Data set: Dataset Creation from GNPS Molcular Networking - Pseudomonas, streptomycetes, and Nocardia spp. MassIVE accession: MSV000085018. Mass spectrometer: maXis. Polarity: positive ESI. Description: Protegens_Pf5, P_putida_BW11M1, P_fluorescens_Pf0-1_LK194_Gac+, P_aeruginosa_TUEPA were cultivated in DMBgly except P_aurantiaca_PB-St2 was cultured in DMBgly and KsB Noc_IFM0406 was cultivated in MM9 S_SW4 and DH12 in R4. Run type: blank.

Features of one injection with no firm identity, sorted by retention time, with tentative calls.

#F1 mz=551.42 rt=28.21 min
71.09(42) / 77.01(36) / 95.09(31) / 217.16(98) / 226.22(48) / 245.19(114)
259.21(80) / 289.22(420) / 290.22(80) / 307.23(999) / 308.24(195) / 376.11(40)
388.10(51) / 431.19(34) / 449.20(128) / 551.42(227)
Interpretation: Likely formula C30H62O4S2 ([M+H]+, ion C30H63O4S2+).
Chance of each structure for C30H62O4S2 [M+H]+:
- 19% CCCCCCCCCCCCS(=O)CCOCCOCCS(=O)CCCCCCCCCCCC (in silico)
- 81% not listed

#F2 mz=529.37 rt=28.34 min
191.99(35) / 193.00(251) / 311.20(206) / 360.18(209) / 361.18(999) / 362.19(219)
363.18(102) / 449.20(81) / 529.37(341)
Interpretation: Likely formula C28H58O3S2 ([M+Na]+, ion C28H58NaO3S2+).
Chance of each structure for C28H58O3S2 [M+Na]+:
- 21% CCCCCCCCCCCCS(=O)CCOCCS(=O)CCCCCCCCCCCC (in silico)
- 79% not listed

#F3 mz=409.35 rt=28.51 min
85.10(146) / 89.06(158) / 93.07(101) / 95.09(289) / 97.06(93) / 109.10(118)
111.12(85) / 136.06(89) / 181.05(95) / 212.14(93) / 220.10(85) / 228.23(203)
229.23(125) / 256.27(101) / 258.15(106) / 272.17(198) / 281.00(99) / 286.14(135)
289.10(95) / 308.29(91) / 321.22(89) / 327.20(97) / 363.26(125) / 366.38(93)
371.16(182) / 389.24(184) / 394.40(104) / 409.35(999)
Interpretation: Ion formula probably C24H50NaOS+. This ion alone may not settle the call.

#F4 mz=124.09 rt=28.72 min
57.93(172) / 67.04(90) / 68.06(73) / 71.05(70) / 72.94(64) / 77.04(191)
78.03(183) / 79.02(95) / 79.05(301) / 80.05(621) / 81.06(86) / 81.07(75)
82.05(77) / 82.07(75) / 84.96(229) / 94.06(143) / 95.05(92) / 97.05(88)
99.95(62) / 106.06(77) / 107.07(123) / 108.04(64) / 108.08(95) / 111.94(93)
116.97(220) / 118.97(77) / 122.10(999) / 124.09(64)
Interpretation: Ion formula probably C6H10N3+. This scan alone may not settle the call.

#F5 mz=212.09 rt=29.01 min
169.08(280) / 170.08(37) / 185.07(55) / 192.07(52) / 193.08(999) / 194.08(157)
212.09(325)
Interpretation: Reads as calcium adduct ion (CaC13H16+).

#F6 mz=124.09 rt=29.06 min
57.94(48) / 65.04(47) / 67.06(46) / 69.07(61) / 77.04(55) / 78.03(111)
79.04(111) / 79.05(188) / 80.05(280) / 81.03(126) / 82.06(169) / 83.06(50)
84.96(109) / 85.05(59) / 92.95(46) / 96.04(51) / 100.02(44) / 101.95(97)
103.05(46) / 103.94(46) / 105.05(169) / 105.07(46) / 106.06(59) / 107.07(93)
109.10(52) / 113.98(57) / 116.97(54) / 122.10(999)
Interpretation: Ion formula probably C6H10N3+.

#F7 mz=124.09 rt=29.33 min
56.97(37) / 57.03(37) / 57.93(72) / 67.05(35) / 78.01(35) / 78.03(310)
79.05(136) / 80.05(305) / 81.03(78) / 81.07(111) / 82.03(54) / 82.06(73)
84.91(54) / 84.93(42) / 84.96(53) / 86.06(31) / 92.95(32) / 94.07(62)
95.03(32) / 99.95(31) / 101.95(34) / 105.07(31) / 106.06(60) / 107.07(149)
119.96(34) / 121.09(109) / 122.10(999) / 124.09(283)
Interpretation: Ion formula probably C6H10N3+. This scan alone may not settle the call.

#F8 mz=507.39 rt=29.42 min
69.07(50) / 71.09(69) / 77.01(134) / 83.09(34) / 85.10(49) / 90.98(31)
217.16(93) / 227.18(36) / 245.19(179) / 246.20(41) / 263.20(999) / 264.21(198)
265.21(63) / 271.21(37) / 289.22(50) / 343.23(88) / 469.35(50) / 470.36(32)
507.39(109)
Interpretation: Likely formula C28H58O3S2 ([M+H]+, ion C28H59O3S2+). This ion alone may not settle the call.

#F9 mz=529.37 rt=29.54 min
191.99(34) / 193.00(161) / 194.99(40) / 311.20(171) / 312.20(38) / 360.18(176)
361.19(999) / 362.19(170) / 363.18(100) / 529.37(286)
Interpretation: Likely formula C28H58O3S2 ([M+Na]+, ion C28H58NaO3S2+).
Chance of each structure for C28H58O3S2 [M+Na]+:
- 21% CCCCCCCCCCCCS(=O)CCOCCS(=O)CCCCCCCCCCCC (in silico)
- 79% not listed

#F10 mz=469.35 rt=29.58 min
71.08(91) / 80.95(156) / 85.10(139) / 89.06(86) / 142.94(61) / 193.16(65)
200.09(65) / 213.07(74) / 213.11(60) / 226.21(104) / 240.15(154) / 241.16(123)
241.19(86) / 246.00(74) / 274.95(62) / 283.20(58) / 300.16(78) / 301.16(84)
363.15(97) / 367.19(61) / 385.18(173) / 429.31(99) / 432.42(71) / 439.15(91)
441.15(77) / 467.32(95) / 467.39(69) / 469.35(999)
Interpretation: Ion formula probably C26H54NaOS2+. This ion alone may not settle the call.

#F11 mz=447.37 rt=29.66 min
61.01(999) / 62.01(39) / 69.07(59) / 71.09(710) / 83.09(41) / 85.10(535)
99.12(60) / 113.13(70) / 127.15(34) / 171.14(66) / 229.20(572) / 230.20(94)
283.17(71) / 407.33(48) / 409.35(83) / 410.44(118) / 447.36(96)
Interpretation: Ion formula probably C26H55OS2+.
Chance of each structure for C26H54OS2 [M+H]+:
- 9% CCCCCCCCCCCCSCCS(=O)CCCCCCCCCCCC (in silico)
- 3% CCCCCCCCCCCCSCCSCCCCCCCCCCCCO (in silico)
- 88% not listed

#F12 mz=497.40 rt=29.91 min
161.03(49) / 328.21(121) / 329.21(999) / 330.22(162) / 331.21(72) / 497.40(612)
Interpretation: Ion formula probably C28H58NaO3S+.

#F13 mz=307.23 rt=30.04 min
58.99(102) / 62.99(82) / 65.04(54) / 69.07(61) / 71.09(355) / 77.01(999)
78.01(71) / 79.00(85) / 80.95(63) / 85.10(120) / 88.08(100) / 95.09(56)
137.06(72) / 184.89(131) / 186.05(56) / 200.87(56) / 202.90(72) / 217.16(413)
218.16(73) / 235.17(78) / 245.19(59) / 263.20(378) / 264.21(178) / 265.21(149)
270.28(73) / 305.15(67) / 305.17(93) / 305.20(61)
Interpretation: [M+H]+ of C16H34O3S; a weak lead is 2-(2-dodecylsulfinylethoxy)ethanol, CCCCCCCCCCCCS(=O)CCOCCO or something close to it. This scan alone may not settle the call.
Chance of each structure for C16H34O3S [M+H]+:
- 67% 2-(2-dodecylsulfinylethoxy)ethanol, CCCCCCCCCCCCS(=O)CCOCCO
- 33% not listed

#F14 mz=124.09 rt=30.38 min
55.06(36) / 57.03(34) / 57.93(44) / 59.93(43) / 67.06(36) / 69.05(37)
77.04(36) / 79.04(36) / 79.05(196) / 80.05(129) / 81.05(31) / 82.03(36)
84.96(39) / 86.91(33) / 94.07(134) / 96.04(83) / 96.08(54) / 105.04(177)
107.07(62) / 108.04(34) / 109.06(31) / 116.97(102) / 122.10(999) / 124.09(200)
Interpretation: Ion formula probably C6H10N3+.

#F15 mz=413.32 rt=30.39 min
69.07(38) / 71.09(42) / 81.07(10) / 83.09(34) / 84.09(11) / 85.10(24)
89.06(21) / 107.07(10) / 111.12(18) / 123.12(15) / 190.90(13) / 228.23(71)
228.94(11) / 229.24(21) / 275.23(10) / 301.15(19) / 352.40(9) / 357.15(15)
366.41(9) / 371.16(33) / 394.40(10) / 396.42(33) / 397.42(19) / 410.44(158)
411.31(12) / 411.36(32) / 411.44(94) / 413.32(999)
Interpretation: Ion formula probably C22H46NaO5+. This ion alone may not settle the call.

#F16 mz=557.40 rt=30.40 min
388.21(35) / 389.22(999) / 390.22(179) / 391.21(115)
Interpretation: Ion formula probably C30H62NaO3S2+.
Chance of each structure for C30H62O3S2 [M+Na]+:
- 13% CCCCCCCCCCCCSCCOCCOCCS(=O)CCCCCCCCCCCC (in silico)
- 87% not listed

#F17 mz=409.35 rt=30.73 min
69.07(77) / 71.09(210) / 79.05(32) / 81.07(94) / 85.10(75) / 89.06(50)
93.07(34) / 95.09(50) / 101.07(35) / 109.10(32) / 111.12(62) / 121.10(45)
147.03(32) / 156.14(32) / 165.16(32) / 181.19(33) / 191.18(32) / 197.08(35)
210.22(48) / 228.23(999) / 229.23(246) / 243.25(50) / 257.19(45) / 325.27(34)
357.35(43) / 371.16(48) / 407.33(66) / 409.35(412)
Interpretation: Ion formula probably C24H50NaOS+. This ion alone may not settle the call.

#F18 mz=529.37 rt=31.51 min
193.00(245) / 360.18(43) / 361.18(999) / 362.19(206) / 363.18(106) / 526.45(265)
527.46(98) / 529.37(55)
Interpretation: Likely formula C28H58O3S2 ([M+Na]+, ion C28H58NaO3S2+).
Chance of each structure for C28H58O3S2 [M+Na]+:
- 21% CCCCCCCCCCCCS(=O)CCOCCS(=O)CCCCCCCCCCCC (in silico)
- 79% not listed

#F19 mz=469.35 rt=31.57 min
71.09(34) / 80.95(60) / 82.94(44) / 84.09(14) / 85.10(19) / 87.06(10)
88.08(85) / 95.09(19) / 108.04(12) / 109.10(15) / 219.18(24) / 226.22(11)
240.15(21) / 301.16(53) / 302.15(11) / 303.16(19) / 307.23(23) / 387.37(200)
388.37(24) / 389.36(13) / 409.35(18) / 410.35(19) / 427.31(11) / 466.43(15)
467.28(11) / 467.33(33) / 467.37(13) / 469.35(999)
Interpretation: Ion formula probably C26H54NaOS2+. This ion alone may not settle the call.
